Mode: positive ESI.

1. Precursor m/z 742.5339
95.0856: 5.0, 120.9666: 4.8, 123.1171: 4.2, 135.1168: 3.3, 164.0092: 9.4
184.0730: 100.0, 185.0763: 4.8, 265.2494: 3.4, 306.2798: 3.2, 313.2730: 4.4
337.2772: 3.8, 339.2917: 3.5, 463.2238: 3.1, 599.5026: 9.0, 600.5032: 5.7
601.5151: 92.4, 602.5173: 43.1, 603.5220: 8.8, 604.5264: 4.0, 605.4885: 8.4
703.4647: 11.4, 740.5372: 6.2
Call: Tentative composition C39H78NNaO8P+. This spectrum alone may not be enough to confirm it. Estimated probability 0.52. Observed at 8.8 min.

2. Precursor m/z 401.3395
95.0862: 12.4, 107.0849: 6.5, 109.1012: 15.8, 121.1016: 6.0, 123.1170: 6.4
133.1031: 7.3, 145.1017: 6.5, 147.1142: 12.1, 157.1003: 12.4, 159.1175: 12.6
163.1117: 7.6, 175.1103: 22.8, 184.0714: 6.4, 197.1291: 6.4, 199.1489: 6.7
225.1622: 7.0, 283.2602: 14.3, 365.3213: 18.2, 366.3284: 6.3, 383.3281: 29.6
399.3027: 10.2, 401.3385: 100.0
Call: No confident match or formula. Observed at 8.9 min.

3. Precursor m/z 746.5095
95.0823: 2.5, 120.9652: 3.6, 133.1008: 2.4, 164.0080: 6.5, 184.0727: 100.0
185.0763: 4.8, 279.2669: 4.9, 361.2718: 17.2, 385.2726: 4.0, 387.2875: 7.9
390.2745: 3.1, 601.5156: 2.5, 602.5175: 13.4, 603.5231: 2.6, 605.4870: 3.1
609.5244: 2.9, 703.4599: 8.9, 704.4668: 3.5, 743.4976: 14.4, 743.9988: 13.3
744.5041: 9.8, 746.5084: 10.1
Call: Tentative composition C41H74NNaO7P+. Observed at 8.9 min.

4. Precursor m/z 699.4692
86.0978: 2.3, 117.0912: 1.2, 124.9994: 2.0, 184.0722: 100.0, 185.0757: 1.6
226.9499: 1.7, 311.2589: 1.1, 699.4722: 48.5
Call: Tentative composition C37H68N2O8P+. A better scan would help confirm this. Observed at 9.0 min.

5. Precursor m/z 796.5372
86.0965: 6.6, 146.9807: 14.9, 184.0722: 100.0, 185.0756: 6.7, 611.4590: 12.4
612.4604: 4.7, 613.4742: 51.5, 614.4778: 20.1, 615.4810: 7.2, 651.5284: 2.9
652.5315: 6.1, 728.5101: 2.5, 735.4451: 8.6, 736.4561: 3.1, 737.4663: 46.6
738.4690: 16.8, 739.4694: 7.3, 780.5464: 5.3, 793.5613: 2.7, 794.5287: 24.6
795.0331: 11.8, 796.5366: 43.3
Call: Neutral losses: C3H9N to 737.4663. Observed at 9.0 min.

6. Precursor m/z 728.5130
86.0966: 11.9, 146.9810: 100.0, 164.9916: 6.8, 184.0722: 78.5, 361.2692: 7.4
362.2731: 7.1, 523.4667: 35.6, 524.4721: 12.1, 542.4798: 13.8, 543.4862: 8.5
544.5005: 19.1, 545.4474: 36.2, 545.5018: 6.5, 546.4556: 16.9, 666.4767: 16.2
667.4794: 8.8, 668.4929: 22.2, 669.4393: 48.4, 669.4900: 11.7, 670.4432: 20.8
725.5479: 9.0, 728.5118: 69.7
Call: Neutral losses: C2H4O2 to 668.4929. Observed at 9.1 min.

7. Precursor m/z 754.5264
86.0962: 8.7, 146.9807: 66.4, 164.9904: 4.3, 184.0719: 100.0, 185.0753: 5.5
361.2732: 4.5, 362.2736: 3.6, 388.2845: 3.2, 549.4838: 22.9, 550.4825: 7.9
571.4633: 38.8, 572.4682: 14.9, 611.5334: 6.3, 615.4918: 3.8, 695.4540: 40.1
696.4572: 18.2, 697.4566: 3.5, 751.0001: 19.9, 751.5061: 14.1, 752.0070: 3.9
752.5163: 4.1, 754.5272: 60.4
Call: Neutral losses: C3H9N to 695.4540. Observed at 9.1 min.

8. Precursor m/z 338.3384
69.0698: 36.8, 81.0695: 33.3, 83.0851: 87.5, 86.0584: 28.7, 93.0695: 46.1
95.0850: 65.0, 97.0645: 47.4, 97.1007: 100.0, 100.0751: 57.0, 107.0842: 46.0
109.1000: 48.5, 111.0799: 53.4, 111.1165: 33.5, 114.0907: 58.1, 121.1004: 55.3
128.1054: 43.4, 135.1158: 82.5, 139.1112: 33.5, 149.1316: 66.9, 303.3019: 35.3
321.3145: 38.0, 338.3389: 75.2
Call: Neutral losses: H2O + NH3 to 303.3019. Observed at 9.2 min.

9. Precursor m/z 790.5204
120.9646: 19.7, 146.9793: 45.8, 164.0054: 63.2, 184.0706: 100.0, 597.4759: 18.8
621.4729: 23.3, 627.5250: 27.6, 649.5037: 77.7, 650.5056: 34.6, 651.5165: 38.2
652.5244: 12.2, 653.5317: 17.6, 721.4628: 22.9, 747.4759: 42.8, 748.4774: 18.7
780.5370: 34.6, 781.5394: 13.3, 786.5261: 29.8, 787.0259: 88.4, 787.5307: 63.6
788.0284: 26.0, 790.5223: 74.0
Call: Neutral losses: C2H8NO4P to 649.5037. Observed at 9.6 min.

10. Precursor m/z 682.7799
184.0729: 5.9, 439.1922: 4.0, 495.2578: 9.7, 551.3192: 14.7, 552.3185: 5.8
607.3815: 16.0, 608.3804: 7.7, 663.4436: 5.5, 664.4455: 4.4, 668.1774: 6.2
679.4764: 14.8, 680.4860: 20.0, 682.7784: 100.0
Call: Reads as inorganic or metal-containing ion. A better scan would help confirm this. Estimated probability 0.70. Observed at 10.2 min.

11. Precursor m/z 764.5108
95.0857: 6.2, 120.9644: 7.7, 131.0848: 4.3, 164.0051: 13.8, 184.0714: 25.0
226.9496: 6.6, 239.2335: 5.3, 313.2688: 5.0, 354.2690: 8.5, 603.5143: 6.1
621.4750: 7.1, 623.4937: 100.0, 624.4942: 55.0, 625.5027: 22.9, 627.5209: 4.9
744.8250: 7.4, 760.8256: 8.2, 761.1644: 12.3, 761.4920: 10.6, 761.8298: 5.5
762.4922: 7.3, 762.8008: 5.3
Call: Neutral losses: C2H8NO4P to 623.4937. Observed at 10.3 min.

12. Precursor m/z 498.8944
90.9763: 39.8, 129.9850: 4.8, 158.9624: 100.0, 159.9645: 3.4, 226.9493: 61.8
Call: Reads as inorganic or metal-containing ion. Estimated probability 0.80. Observed at 10.6 min.

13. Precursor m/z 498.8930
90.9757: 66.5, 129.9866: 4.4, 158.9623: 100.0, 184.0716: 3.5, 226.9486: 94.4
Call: Reads as inorganic or metal-containing ion. Estimated probability 0.80. Observed at 10.6 min.

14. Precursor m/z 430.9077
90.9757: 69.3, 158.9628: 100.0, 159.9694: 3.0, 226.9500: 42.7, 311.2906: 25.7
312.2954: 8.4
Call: Reads as inorganic or metal-containing ion. Estimated probability 0.80. Observed at 10.7 min.

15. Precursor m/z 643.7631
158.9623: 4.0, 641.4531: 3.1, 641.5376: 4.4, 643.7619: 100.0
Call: Reads as inorganic or metal-containing ion. A better scan would help confirm this. Estimated probability 0.75. Observed at 10.7 min.

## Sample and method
Source: Mus musculus
MS platform: impact
Preparation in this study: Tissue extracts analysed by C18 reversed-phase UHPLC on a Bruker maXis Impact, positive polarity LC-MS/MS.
Treatment: Trichomonas colonization
Material: vagina
Method: C18 RP-UHPLC positive maXis Impact
Accession: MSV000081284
